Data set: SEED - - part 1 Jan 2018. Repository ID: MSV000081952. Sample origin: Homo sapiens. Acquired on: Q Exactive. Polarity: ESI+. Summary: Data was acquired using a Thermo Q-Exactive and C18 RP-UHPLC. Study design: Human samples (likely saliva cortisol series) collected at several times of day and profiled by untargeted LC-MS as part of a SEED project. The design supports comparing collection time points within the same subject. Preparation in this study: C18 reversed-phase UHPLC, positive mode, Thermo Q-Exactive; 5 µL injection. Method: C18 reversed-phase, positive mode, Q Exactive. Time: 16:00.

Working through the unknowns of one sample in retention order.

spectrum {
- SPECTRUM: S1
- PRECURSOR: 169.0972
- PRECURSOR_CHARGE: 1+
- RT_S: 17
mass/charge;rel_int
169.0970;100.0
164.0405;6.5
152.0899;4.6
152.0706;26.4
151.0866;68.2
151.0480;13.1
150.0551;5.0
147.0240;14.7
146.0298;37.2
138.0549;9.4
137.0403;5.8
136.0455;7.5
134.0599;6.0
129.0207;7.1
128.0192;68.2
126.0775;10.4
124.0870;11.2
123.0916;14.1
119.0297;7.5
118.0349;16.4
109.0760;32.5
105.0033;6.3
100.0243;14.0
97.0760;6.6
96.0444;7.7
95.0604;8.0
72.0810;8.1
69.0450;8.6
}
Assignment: Composition C8H13N2O2+; not identified further.

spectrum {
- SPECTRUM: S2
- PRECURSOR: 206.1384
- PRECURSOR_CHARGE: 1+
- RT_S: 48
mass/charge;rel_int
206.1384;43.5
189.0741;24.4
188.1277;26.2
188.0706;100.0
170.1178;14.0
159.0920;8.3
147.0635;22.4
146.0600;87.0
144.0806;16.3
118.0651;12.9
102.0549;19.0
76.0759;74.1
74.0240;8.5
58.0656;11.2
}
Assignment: Composition C9H20NO4+; not identified further. Much of the strong signal is not assigned to this ion.

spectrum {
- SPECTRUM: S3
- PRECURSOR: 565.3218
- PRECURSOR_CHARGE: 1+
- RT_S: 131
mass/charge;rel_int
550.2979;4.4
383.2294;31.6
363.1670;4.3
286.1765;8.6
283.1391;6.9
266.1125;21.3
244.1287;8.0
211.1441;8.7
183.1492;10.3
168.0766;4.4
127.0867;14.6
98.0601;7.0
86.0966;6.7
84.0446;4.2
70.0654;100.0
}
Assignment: Formula candidates: C28H45N4O8+ 0.12. Low-mass fragments fit 127.0867 C6H11N2O+, 98.0601 C5H8NO+, 70.0654 C4H8N+.

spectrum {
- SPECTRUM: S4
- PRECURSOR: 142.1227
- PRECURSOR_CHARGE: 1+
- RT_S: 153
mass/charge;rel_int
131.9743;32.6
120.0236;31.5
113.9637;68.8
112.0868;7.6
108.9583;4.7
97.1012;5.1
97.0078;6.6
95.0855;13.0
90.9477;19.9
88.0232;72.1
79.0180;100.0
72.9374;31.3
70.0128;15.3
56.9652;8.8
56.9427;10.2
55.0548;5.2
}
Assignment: Ion formula probably C8H16NO+. May be an in-source fragment. Much of the strong signal is not assigned to this ion.

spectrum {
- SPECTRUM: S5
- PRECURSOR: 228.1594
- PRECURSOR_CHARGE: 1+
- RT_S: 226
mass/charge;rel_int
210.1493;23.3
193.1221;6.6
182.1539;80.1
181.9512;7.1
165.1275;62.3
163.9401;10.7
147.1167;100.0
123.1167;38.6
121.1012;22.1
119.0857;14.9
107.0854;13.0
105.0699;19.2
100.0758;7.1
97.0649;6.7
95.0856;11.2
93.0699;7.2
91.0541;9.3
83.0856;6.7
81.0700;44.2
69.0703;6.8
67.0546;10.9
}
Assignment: A weak lead: FA 12:2;O2 amide, C12H21NO3, [M+H]+. Estimated probability 0.51.

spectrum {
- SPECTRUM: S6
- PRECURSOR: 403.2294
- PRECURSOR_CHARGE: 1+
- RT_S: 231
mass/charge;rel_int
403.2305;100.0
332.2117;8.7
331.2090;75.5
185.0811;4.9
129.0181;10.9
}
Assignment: Ion formula probably C18H36NaO8+. Class: Carboxylic acids and derivatives. Estimated probability 0.78.
Possible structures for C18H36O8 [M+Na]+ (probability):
- CCC(C)COCCOCCOCCOCCOCCOCCC(=O)O, p=30%
- CCCCCOCCOCCOCCOCCOCCOCCC(=O)O, p=24%
- other, p=46%

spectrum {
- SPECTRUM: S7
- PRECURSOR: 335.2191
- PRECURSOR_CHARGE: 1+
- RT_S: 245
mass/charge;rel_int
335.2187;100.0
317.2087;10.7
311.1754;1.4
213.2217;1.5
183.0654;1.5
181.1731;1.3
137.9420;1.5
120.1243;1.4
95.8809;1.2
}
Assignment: Ion formula probably C18H32NaO4+. Estimated probability 0.74.

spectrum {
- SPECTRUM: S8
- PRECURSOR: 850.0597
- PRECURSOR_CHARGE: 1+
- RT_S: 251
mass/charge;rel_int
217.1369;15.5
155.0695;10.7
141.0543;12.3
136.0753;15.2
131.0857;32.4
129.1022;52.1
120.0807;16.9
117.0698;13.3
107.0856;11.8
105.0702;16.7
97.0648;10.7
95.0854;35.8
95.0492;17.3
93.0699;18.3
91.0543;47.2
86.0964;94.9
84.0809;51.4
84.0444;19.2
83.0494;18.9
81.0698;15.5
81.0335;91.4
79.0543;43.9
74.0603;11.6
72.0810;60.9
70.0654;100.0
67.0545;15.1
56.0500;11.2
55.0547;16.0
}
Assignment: Low-mass fragments fit 86.0964 C5H12N+, 81.0335 C5H5O+, 70.0654 C4H8N+.

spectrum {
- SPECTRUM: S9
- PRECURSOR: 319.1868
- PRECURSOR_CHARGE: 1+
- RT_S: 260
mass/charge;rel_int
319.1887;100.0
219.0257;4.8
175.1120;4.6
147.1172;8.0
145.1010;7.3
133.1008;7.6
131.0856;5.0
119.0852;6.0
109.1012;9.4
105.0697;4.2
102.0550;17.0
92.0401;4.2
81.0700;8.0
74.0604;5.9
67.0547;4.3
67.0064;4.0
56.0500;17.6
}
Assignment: Formula candidates: C14H27N2O6+ 0.36. Low-mass fragments fit 109.1012 C8H13+, 102.0550 C4H8NO2+, 56.0500 C3H6N+.

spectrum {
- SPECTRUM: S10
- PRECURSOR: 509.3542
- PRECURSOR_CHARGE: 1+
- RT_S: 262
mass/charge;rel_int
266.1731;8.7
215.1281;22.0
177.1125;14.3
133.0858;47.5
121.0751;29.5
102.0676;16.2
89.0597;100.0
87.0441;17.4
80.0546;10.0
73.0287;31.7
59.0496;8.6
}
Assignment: Likely formula C13H25NO3 ([2M+Na]+, ion C26H50N2NaO6+). This ion alone may not settle the call. Estimated probability 0.80.

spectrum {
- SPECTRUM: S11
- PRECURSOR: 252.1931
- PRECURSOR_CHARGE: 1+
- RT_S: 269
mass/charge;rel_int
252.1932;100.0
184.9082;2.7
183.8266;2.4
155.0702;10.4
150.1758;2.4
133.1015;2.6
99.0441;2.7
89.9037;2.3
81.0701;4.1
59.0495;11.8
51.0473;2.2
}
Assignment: Composition C13H27NNaO2+; not identified further. This ion alone may not settle the call.

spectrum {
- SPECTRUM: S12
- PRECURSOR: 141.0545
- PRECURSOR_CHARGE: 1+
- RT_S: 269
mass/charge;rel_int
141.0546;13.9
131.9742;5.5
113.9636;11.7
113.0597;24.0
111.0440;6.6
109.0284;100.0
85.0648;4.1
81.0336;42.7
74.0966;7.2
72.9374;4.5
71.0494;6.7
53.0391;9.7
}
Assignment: Likely formula C7H8O3 ([M+H]+, ion C7H9O3+). Estimated probability 0.82.

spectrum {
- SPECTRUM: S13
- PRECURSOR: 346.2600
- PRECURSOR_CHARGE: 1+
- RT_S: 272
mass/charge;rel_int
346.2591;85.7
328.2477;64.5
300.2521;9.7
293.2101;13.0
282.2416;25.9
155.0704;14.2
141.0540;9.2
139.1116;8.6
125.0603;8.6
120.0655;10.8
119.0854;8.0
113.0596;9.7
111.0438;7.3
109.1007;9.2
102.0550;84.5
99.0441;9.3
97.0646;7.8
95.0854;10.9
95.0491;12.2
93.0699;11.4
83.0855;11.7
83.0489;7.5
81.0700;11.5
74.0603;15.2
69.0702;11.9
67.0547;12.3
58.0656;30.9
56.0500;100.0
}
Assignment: Likely formula C18H35NO5 ([M+H]+, ion C18H36NO5+). Estimated probability 0.88.

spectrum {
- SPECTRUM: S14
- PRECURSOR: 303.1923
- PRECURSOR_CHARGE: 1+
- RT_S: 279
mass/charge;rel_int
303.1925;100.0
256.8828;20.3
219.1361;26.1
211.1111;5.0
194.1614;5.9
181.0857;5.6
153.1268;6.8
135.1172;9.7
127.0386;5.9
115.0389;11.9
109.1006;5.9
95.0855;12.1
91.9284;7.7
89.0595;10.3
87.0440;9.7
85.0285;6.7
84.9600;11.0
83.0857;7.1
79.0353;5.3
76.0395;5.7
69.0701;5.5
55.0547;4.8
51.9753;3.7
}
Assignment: Low-mass fragments fit 115.0389 C5H7O3+, 95.0855 C7H11+, 89.0595 C4H9O2+.

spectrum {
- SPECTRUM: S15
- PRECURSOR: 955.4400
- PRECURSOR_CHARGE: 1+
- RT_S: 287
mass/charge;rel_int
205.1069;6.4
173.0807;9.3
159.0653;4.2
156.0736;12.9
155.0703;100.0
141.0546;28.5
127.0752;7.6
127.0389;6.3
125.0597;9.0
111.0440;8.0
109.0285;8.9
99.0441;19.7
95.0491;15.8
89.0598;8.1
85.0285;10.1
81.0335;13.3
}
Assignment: Low-mass fragments fit 155.0703 C8H11O3+, 141.0546 C7H9O3+, 99.0441 C5H7O2+.

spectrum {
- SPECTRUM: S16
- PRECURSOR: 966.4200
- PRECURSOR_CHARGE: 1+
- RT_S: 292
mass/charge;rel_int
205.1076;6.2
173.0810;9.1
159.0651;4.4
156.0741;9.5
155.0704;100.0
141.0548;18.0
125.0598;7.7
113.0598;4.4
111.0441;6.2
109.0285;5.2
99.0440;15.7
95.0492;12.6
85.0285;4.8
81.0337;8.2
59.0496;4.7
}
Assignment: Low-mass fragments fit 155.0704 C8H11O3+, 141.0548 C7H9O3+, 99.0440 C5H7O2+.

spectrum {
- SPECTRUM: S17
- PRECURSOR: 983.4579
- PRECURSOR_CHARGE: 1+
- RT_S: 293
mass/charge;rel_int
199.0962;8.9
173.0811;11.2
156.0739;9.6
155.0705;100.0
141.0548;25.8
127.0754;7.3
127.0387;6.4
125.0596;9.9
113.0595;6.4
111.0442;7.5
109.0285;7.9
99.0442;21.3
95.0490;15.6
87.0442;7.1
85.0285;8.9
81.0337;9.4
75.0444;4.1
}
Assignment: Low-mass fragments fit 155.0705 C8H11O3+, 141.0548 C7H9O3+, 99.0442 C5H7O2+.

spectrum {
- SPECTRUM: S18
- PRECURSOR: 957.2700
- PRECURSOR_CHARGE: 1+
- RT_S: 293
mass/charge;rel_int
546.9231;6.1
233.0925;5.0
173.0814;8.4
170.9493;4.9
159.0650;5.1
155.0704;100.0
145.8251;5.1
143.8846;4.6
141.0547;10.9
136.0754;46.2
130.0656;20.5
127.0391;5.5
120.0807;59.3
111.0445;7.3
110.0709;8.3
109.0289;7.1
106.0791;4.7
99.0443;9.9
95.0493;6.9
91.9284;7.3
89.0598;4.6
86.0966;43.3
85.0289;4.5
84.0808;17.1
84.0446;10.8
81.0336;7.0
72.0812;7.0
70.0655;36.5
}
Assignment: Low-mass fragments fit 155.0704 C8H11O3+, 136.0754 C8H10NO+, 120.0807 C8H10N+.

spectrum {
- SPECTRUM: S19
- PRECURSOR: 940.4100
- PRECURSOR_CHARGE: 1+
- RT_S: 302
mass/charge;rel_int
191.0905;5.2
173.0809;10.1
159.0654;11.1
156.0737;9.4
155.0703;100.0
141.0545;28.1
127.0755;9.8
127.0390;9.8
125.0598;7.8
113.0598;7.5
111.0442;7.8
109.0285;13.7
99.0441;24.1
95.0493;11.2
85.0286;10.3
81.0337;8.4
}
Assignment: Low-mass fragments fit 155.0703 C8H11O3+, 141.0545 C7H9O3+, 99.0441 C5H7O2+.
